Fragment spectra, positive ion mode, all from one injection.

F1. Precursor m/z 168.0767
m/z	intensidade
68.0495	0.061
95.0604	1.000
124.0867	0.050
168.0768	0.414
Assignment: [M+H]+ of C7H9N3O2, probably Spinacine, O=C(O)C1Cc2[nH]cnc2CN1. Likely class: Carboxylic acids and derivatives. Eluted at 9.0 min. Energy setting: 57.
Peaks:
- 68.0495 C4H6N+
- 95.0604 C5H7N2+ loss of C2H3NO2
- 124.0867 C6H10N3+ loss of CO2
- 168.0768 C7H10N3O2+ precursor
Ranked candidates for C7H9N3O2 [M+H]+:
- Spinacine, O=C(O)C1Cc2[nH]cnc2CN1 (86%)
- other (14%)

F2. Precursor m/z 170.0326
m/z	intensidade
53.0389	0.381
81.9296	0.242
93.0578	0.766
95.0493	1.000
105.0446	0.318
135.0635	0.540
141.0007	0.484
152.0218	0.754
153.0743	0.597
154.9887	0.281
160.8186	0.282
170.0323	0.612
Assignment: Ion formula C4H9KN3O2+; adduct and structure open. Another ion of the same compound would help confirm this. Eluted at 8.1 min. Energy setting: 57.

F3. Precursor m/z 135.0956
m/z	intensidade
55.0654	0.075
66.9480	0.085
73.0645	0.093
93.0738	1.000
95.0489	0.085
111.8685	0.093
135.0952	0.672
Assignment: Not annotated. The spectrum may be mixed. Eluted at 8.1 min. Energy setting: 57.

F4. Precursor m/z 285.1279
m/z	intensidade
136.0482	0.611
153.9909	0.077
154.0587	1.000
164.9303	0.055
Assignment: Best ion formula, uncertain: C8H18N6NaO4+. Eluted at 8.1 min. Energy setting: 57.
Peaks:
- 136.0482 C4H7N3NaO+
- 154.0587 C4H9N3NaO2+

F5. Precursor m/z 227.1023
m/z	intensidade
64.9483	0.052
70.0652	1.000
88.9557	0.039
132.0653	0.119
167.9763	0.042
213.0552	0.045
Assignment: Best ion formula, uncertain: C10H15N2O4+. Eluted at 8.7 min. Energy setting: 57.
Peaks:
- 70.0652 C4H8N+
- 132.0653 C5H10NO3+ loss of C5H5NO

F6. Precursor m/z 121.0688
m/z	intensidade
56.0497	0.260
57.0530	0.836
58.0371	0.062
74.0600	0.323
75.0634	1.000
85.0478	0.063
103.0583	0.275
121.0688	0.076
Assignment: Ion formula C4H10NO3+; adduct and structure open. What was isolated is the M+1 isotope of that ion. Eluted at 8.3 min. Energy setting: 57.

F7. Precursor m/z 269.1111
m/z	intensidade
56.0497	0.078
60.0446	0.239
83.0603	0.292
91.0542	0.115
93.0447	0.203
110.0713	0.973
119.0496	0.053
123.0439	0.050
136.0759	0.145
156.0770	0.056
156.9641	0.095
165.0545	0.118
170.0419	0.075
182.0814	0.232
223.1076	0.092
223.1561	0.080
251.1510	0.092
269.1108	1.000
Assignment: Ion formula C10H18N2NaO5+; adduct and structure open. Likely class: Carboxylic acids and derivatives. Another ion of the same compound would help confirm this. The spectrum may be mixed. Eluted at 8.3 min. Energy setting: 57.
Peaks:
- 56.0497 C3H6N+
- 60.0446 C2H6NO+
- 83.0603 C4H7N2+
- 91.0542 C7H7+
- 93.0447 C5H5N2+
- 119.0496 C8H7O+
- 123.0439 C7H7O2+
- 136.0759 C8H10NO+
- 165.0545 C9H9O3+
- 170.0419 C5H9NNaO4+ loss of C5H9NO
- 182.0814 C9H12NO3+ loss of CH6NNaO2
- 269.1108 C10H18N2NaO5+ precursor

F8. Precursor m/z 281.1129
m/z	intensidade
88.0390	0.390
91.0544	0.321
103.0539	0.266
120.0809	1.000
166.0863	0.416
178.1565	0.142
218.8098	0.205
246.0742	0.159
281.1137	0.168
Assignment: [M+H]+ of C13H16N2O5; probably Asp-Phe, NC(CC(=O)O)C(=O)NC(Cc1ccccc1)C(=O)O or a near isomer. Likely class: Carboxylic acids and derivatives. Eluted at 8.2 min. Energy setting: 57.
Peaks:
- 88.0390 C3H6NO2+
- 91.0544 C7H7+
- 103.0539 C8H7+
- 120.0809 C8H10N+
- 166.0863 C9H12NO2+
- 281.1137 C13H17N2O5+ precursor
Ranked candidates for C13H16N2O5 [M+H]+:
- Asp-Phe, NC(CC(=O)O)C(=O)NC(Cc1ccccc1)C(=O)O (73%)
- other (27%)

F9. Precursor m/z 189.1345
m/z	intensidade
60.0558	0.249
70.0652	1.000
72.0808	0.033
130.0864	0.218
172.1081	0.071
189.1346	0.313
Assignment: [M+H]+ of C7H16N4O2; probably Arginine methyl ester, COC(=O)C(N)CCCN=C(N)N or a near isomer. Likely class: Carboxylic acids and derivatives. Eluted at 7.8 min. Energy setting: 57.
Peaks:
- 70.0652 C4H8N+
- 130.0864 C6H12NO2+ loss of CH5N3
- 172.1081 C7H14N3O2+ loss of NH3
- 189.1346 C7H17N4O2+ precursor

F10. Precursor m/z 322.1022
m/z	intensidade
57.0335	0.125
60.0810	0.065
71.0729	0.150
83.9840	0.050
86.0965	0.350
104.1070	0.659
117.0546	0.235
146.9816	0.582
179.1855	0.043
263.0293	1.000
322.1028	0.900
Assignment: Probably LPC 2:0, C10H22NO7P, as [M+Na]+. Eluted at 7.8 min. Energy setting: 57.
Peaks:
- 57.0335 C3H5O+
- 60.0810 C3H10N+
- 86.0965 C5H12N+
- 104.1070 C5H14NO+
- 117.0546 C5H9O3+
- 146.9816 C2H5NaO4P+
- 263.0293 C7H13NaO7P+ loss of C3H9N
- 322.1028 C10H22NNaO7P+ precursor

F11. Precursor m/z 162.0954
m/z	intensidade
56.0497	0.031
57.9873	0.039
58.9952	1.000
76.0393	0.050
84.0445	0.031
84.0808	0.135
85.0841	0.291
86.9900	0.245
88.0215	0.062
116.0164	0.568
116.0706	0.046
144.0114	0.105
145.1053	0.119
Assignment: Ion formula C6H13N2O3+; adduct and structure open. What was isolated is the M+1 isotope of that ion. The spectrum may be mixed. Eluted at 8.4 min. Energy setting: 57.

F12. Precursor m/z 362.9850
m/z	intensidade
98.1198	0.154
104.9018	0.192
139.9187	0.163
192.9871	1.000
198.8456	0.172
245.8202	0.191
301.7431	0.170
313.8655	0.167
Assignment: Best ion formula, uncertain: C6H14NaO12P2+. Much of the strong signal is not assigned to this ion. Eluted at 8.8 min. Energy setting: 57.

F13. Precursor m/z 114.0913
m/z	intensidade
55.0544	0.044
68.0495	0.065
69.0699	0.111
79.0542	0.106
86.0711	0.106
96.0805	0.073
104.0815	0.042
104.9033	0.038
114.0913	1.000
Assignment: [M+H]+ of C6H11NO; a weak lead is Caprolactam, OC1=NCCCCC1 or something close to it. The spectrum may be mixed. Eluted at 8.5 min. Energy setting: 57.
Peaks:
- 55.0544 C4H7+ loss of C2H5NO
- 68.0495 C4H6N+ loss of C2H6O
- 69.0699 C5H9+ loss of CH3NO
- 79.0542 C6H7+ loss of H2O + NH3
- 96.0805 C6H10N+ loss of H2O
- 114.0913 C6H12NO+ precursor
Ranked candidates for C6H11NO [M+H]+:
- Caprolactam, OC1=NCCCCC1 (39%)
- other (61%)

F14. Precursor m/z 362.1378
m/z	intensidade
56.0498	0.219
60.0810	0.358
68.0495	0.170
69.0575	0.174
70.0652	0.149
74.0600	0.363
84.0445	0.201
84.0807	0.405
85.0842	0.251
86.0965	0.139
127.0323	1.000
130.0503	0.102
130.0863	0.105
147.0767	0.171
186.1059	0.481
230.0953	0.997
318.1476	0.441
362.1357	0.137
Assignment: Best ion formula, uncertain: C14H24N3O6S+. Eluted at 8.4 min. Energy setting: 57.
Peaks:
- 56.0498 C3H6N+
- 60.0810 C3H10N+
- 68.0495 C4H6N+
- 70.0652 C4H8N+
- 74.0600 C3H8NO+
- 84.0445 C4H6NO+
- 84.0807 C5H10N+
- 86.0965 C5H12N+
- 127.0323 C5H7N2S+
- 130.0503 C5H8NO3+
- 130.0863 C6H12NO2+
- 147.0767 C5H11N2O3+
- 186.1059 C8H16N3S+
- 230.0953 C9H16N3O2S+
- 318.1476 C13H24N3O4S+ loss of CO2
- 362.1357 C14H24N3O6S+ precursor

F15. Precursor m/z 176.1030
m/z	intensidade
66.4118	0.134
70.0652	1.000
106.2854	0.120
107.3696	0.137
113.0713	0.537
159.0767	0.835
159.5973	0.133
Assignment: [M+H]+ of C6H13N3O3, probably Citrulline, NC(=O)NCCCC(N)C(=O)O. Likely class: Carboxylic acids and derivatives. Eluted at 8.9 min. Energy setting: 57.
Peaks:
- 70.0652 C4H8N+
- 113.0713 C5H9N2O+ loss of CH5NO2
- 159.0767 C6H11N2O3+ loss of NH3
Ranked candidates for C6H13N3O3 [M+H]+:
- Citrulline, NC(=O)NCCCC(N)C(=O)O (80%)
- other (20%)

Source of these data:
Sample origin: Homo sapiens
MS platform: Thermo Q Exactive HF hybrid Orbitrap
Time: 4 days
Treatment: mock infection (DMEM only)
Strain: A549
Material: A549 cells
This injection: genotype: Human
Title: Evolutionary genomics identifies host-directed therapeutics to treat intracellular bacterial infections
